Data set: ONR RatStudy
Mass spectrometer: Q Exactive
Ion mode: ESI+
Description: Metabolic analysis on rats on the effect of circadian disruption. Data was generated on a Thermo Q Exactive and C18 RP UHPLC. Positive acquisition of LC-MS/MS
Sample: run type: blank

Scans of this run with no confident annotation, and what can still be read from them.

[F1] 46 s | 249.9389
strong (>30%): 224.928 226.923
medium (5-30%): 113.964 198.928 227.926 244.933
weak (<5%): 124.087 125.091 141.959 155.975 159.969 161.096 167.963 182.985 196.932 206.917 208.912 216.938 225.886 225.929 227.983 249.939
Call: Likely inorganic or metal-containing ion.

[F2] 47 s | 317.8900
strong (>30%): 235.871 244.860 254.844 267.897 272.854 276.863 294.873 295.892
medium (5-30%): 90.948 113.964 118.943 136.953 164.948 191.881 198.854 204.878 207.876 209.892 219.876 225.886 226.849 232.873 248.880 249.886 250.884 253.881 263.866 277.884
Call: Likely inorganic or metal-containing ion.

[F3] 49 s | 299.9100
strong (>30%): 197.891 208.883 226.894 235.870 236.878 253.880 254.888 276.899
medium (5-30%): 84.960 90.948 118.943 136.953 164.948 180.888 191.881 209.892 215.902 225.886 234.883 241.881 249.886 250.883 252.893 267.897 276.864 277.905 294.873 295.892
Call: Likely inorganic or metal-containing ion.
